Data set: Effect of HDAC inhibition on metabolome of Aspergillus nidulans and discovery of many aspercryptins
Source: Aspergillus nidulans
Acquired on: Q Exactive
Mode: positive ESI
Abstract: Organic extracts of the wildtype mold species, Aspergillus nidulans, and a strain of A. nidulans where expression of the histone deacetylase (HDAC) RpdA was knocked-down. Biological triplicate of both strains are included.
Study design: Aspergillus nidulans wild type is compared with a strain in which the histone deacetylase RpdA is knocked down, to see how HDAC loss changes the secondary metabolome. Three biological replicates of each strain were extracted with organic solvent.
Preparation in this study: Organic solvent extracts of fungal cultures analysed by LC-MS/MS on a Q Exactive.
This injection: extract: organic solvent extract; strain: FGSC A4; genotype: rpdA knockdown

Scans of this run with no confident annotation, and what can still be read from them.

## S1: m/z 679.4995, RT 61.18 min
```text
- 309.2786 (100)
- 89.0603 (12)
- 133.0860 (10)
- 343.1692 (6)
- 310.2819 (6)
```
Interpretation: Low-mass fragments fit 133.0860 C6H13O3+, 89.0603 C4H9O2+.

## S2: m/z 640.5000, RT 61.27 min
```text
- 297.2787 (100) "C19H37O2+"
- 640.4986 (19) "C33H70NO10+ (precursor)"
- 89.0603 (8) "C4H9O2+"
- 133.0860 (7) "C6H13O3+"
- 298.2822 (6)
- 283.2630 (5)
- 311.2950 (3)
- 605.5497 (3)
- 341.3051 (3)
- 339.2900 (2)
```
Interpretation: Likely formula C33H66O10 ([M+NH4]+, ion C33H70NO10+). Class: Fatty Acyls. Estimated probability 0.89.
Ranked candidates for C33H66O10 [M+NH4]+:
- CCCCCCCCCCCCCCCCC(=O)OCCOCCOCCOCCOCCOCCOCCOCCO (in silico), p=20%
- not listed, p=80%

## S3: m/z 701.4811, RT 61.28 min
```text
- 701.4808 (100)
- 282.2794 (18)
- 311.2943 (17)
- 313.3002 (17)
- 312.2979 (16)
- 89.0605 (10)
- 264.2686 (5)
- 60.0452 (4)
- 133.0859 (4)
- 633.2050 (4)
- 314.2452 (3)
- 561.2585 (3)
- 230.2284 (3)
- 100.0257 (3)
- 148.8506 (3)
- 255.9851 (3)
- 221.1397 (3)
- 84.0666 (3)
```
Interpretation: Ion formula probably C36H70NaO11+. Another ion of the same compound would help confirm this.
